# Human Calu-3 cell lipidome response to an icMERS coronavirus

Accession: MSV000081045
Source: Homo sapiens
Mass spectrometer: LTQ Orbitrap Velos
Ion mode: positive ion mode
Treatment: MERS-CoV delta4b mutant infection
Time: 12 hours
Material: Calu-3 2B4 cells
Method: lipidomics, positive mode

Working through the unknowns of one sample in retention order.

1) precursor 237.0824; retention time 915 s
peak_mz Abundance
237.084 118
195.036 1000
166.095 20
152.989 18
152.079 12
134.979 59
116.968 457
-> Reads as calcium adduct ion (CaC8H21O3S+).

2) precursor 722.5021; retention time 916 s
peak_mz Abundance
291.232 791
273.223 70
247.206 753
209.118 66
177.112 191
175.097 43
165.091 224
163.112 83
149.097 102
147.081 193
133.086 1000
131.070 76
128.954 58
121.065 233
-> [M+NH4]+ of C37H68O12; a weak lead is CCCCCCCCCc1ccc(OCCOCCOCCOCCOCCOCCOCCOCCOCCOCCOCCO)cc1 or something close to it. Class: Phenol ethers.
Chance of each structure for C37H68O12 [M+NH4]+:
- CCCCCCCCCc1ccc(OCCOCCOCCOCCOCCOCCOCCOCCOCCOCCOCCO)cc1: 39%
- CCCCCCC(C)(C)c1ccc(OCCOCCOCCOCCOCCOCCOCCOCCOCCOCCOCCO)cc1: 5%
- CCC(C)CCC(CC)c1ccc(OCCOCCOCCOCCOCCOCCOCCOCCOCCOCCOCCO)cc1: 5%
- CCCCCC(C)(CC)c1ccc(OCCOCCOCCOCCOCCOCCOCCOCCOCCOCCOCCO)cc1: 4%
- not listed: 47%
Fragment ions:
- 291.232 C19H31O2+
- 273.223 C19H29O+
- 247.206 C17H27O+
- 209.118 C12H17O3+
- 177.112 C8H17O4+
- 175.097 C8H15O4+
- 165.091 C10H13O2+
- 163.112 C11H15O+
- 149.097 C10H13O+
- 147.081 C10H11O+
- 133.086 C6H13O3+
- 131.070 C6H11O3+
- 121.065 C8H9O+

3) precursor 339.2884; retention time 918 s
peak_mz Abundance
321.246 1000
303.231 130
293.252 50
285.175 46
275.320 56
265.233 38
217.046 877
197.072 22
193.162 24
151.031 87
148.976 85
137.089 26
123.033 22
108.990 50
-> Composition C21H39O3+; not identified further. A better scan would help confirm this. Some main peaks are unassigned, so the spectrum may be mixed.

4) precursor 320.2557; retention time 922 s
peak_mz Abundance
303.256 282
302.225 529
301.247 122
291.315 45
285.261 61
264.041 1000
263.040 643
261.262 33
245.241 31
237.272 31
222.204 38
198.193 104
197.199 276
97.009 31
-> Tentative composition C18H35NNaO2+. Another ion of the same compound would help confirm this. Some main peaks are unassigned, so the spectrum may be mixed.

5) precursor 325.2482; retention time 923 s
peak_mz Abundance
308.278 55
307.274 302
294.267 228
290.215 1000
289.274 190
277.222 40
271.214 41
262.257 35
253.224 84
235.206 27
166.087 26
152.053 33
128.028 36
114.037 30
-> Tentative composition C18H33N2O3+. A better scan would help confirm this.

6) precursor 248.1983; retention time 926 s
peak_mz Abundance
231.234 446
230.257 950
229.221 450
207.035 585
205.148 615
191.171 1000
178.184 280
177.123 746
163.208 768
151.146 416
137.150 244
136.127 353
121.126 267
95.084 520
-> Tentative composition C14H27NNaO+. Another ion of the same compound would help confirm this. Some main peaks are unassigned, so the spectrum may be mixed.

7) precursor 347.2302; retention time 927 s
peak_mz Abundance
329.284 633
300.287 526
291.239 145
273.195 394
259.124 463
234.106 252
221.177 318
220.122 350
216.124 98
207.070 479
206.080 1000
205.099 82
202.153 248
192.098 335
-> Tentative composition C18H32N2NaO3+. A better scan would help confirm this.

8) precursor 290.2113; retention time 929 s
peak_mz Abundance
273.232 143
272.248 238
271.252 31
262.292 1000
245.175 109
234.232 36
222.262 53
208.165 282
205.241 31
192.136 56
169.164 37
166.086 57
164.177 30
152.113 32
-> Composition C18H28NO2+; not identified further. A better scan would help confirm this. Some main peaks are unassigned, so the spectrum may be mixed.

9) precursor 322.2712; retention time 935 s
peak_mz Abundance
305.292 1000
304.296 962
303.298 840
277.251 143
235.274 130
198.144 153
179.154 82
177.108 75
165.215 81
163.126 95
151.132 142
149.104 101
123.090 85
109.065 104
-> Neutral losses: CH3NO to 277.251. Small ions: 109.065 C7H9O+.

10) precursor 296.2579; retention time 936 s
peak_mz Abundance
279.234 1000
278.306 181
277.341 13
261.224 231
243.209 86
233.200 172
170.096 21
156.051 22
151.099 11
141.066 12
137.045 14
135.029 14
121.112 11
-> Composition C18H34NO2+; not identified further. A better scan would help confirm this.

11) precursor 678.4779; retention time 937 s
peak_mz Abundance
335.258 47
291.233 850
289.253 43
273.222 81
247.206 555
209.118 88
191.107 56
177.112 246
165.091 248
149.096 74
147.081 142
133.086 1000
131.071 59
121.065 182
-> [M+NH4]+ of C35H64O11; a weak lead is CCCCCCCCCc1ccc(OCCOCCOCCOCCOCCOCCOCCOCCOCCOCCO)cc1 or something close to it. Class: Phenol ethers.
Chance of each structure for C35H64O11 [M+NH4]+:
- CCCCCCCCCc1ccc(OCCOCCOCCOCCOCCOCCOCCOCCOCCOCCO)cc1: 34%
- CC(C)CC(C)CC(C)c1ccc(OCCOCCOCCOCCOCCOCCOCCOCCOCCOCCO)cc1: 6%
- CCC(C)CCC(CC)c1ccc(OCCOCCOCCOCCOCCOCCOCCOCCOCCOCCO)cc1: 6%
- CCCCCCC(C)(C)c1ccc(OCCOCCOCCOCCOCCOCCOCCOCCOCCOCCO)cc1: 4%
- CC(C)CCCCCCc1ccc(OCCOCCOCCOCCOCCOCCOCCOCCOCCOCCO)cc1: 3%
- not listed: 47%
Fragment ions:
- 335.258 C21H35O3+
- 291.233 C19H31O2+
- 289.253 C20H33O+
- 273.222 C19H29O+
- 247.206 C17H27O+
- 209.118 C12H17O3+
- 191.107 C12H15O2+
- 177.112 C8H17O4+
- 165.091 C10H13O2+
- 149.096 C10H13O+
- 147.081 C10H11O+
- 133.086 C6H13O3+
- 131.071 C6H11O3+
- 121.065 C8H9O+

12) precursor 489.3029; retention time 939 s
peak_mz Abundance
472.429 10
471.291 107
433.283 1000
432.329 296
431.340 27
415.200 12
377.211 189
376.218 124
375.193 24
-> Tentative composition C29H44O4P+. The selected precursor is its M+2 isotope peak.

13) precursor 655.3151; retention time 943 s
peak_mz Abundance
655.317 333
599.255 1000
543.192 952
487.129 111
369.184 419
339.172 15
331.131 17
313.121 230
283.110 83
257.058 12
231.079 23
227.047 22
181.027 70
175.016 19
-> Neutral losses: C4H8 to 599.255. Formula candidates: C40H44N2NaO5+, score 0.17.

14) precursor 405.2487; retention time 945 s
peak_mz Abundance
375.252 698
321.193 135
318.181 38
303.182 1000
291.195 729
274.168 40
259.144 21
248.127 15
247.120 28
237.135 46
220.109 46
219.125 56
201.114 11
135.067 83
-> Formula candidates: C21H33N4O4+, score 0.53. Top candidate: [M+H]+ of C21H32N4O4. If C21H33N4O4+: fragments: 321.193 C16H25N4O3+, 303.182 C16H23N4O2+, 237.135 C11H17N4O2+, 220.109 C11H14N3O2+, 219.125 C11H15N4O+, 135.067 C6H7N4+.

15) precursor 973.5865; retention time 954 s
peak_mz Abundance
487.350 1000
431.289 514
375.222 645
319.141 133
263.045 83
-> Tentative composition C58H87O8P2+. A better scan would help confirm this.
Chance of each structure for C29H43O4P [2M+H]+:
- CC(C)(C)c1cc2c(c(C(C)(C)C)c1)OP(=O)(O)Oc1c(cc(C(C)(C)C)cc1C(C)(C)C)C2: 30%
- not listed: 70%
Fragment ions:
- 375.222 C19H37O3P2+
- 263.045 C6H17O7P2+

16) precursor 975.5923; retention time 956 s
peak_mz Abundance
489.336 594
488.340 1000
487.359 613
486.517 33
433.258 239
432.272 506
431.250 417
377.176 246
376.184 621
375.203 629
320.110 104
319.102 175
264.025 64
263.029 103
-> Tentative composition C58H87O8P2+. The selected precursor is its M+2 isotope peak.

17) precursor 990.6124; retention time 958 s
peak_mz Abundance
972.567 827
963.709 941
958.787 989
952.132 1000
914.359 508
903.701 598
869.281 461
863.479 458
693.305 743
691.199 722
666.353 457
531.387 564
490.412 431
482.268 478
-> Tentative composition C58H90NO8P2+. Another ion of the same compound would help confirm this. Some main peaks are unassigned, so the spectrum may be mixed.

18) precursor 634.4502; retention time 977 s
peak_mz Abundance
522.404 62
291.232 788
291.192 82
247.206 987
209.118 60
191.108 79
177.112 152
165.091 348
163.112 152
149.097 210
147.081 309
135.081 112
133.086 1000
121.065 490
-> Tentatively Nonoxynol-9, CCCCCCCCCc1ccc(OCCOCCOCCOCCOCCOCCOCCOCCOCCO)cc1 (C33H60O10, [M+NH4]+). Class: Phenol ethers.
Chance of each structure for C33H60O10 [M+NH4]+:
- Nonoxynol-9, CCCCCCCCCc1ccc(OCCOCCOCCOCCOCCOCCOCCOCCOCCO)cc1: 51%
- CCC(C)CCC(CC)c1ccc(OCCOCCOCCOCCOCCOCCOCCOCCOCCO)cc1: 7%
- CCC(C)CC(C)(CC)c1ccc(OCCOCCOCCOCCOCCOCCOCCOCCOCCO)cc1: 6%
- CCCCCCC(C)(C)c1ccc(OCCOCCOCCOCCOCCOCCOCCOCCOCCO)cc1: 5%
- not listed: 31%
Fragment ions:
- 291.232 C19H31O2+
- 247.206 C17H27O+
- 209.118 C12H17O3+
- 177.112 C8H17O4+
- 165.091 C10H13O2+
- 163.112 C11H15O+
- 149.097 C10H13O+
- 147.081 C10H11O+
- 135.081 C9H11O+
- 133.086 C6H13O3+
- 121.065 C8H9O+

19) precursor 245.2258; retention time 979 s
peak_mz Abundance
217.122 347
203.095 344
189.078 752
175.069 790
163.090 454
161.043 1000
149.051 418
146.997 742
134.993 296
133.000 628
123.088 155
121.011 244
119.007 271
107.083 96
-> Composition C18H29+; not identified further. A better scan would help confirm this. Some main peaks are unassigned, so the spectrum may be mixed.

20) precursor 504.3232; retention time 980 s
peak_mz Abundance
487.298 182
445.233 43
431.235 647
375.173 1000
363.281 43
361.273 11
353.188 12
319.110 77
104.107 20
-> Tentative composition C29H47NO4P+.
Chance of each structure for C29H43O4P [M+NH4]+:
- CC(C)(C)c1cc2c(c(C(C)(C)C)c1)OP(=O)(O)Oc1c(cc(C(C)(C)C)cc1C(C)(C)C)C2: 47%
- not listed: 53%
Fragment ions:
- 487.298 C29H44O4P+ (loss of NH3)
- 431.235 C25H36O4P+ (loss of C4H11N)
- 375.173 C21H28O4P+
- 319.110 C17H20O4P+

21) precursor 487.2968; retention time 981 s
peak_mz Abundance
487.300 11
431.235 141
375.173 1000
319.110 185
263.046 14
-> Tentatively CC(C)(C)c1cc2c(c(C(C)(C)C)c1)OP(=O)(O)Oc1c(cc(C(C)(C)C)cc1C(C)(C)C)C2 (C29H43O4P, [M+H]+). Class: Organic phosphoric acids and derivatives.
Chance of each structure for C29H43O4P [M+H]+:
- CC(C)(C)c1cc2c(c(C(C)(C)C)c1)OP(=O)(O)Oc1c(cc(C(C)(C)C)cc1C(C)(C)C)C2: 54%
- CC(C)(C)c1ccc2c(C(C)(C)C)c1Cc1c(C(C)(C)C)ccc(c1C(C)(C)C)OP(=O)(O)O2: 4%
- COP1(=O)Oc2c(cc(C(C)(C)C)cc2C(C)(C)C)-c2cc(C(C)(C)C)cc(C(C)(C)C)c2O1: 4%
- CC(C)(C)c1cc2c(c(C(C)(C)C)c1)Cc1c(cc(C(C)(C)C)cc1C(C)(C)C)OP(=O)(O)O2: 4%
- not listed: 34%
Fragment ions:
- 487.300 C29H44O4P+ precursor
- 431.235 C25H36O4P+ (loss of C4H8)
- 375.173 C21H28O4P+
- 319.110 C17H20O4P+

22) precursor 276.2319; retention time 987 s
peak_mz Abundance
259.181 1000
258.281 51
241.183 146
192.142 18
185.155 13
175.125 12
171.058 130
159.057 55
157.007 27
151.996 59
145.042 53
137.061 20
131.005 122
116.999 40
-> Composition C18H30NO+; not identified further. A better scan would help confirm this. Some main peaks are unassigned, so the spectrum may be mixed.

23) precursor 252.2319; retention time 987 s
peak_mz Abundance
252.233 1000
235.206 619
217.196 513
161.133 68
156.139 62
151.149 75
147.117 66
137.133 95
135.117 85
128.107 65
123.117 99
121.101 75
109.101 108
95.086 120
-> C16H30NO+; most likely C16H29NO as [M+H]+. No structure assigned. Class: Fatty Acyls.
Fragment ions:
- 252.233 C16H30NO+ precursor
- 235.206 C16H27O+ (loss of NH3)
- 217.196 C16H25+ (loss of H2O + NH3)
- 156.139 C9H18NO+ (loss of C7H12)
- 151.149 C11H19+
- 137.133 C10H17+
- 135.117 C10H15+
- 128.107 C7H14NO+
- 123.117 C9H15+
- 121.101 C9H13+
- 109.101 C8H13+
- 95.086 C7H11+

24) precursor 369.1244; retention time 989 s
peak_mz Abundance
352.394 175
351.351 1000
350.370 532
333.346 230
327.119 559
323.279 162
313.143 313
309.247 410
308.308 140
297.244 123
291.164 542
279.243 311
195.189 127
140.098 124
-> Tentative composition C21H22O4P+. A better scan would help confirm this. Some main peaks are unassigned, so the spectrum may be mixed.

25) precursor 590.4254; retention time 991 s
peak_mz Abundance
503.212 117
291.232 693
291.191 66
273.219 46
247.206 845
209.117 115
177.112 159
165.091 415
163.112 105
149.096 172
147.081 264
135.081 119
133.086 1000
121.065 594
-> [M+NH4]+ of C31H56O9; a weak lead is CCCCCCCCCc1ccc(OCCOCCOCCOCCOCCOCCOCCOCCO)cc1 or something close to it.
Chance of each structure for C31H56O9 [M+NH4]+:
- CCCCCCCCCc1ccc(OCCOCCOCCOCCOCCOCCOCCOCCO)cc1: 48%
- CCC(C)CCC(CC)c1ccc(OCCOCCOCCOCCOCCOCCOCCOCCO)cc1: 4%
- CCCCCCC(C)(C)c1ccc(OCCOCCOCCOCCOCCOCCOCCOCCO)cc1: 4%
- CCCCC(CCCC)c1ccc(OCCOCCOCCOCCOCCOCCOCCOCCO)cc1: 3%
- not listed: 41%
Fragment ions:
- 291.232 C19H31O2+
- 247.206 C17H27O+
- 209.117 C12H17O3+
- 165.091 C10H13O2+
- 163.112 C11H15O+
- 149.096 C10H13O+
- 147.081 C10H11O+
- 135.081 C9H11O+
- 121.065 C8H9O+

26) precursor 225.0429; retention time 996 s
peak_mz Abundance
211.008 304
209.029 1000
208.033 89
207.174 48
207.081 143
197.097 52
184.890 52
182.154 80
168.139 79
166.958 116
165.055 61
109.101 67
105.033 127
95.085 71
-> Unknown.

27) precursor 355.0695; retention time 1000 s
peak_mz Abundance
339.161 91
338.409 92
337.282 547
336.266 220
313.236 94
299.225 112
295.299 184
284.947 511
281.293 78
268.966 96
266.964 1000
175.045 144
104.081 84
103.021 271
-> Likely siloxane background ion. A better scan would help confirm this.

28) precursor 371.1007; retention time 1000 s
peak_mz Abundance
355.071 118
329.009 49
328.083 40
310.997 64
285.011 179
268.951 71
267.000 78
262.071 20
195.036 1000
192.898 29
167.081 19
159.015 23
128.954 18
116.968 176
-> Likely siloxane background ion. A better scan would help confirm this.

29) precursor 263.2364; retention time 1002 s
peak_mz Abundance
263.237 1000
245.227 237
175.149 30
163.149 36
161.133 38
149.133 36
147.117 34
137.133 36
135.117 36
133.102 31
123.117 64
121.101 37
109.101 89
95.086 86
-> Likely the lipid FA 18:2 (C18H32O2, [M+H-H2O]+).
Fragment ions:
- 263.237 C18H31O+ precursor
- 245.227 C18H29+ (loss of H2O)
- 175.149 C13H19+ (loss of C5H12O)
- 163.149 C12H19+
- 161.133 C12H17+
- 149.133 C11H17+
- 147.117 C11H15+
- 137.133 C10H17+
- 135.117 C10H15+
- 133.102 C10H13+
- 123.117 C9H15+
- 121.101 C9H13+
- 109.101 C8H13+
- 95.086 C7H11+
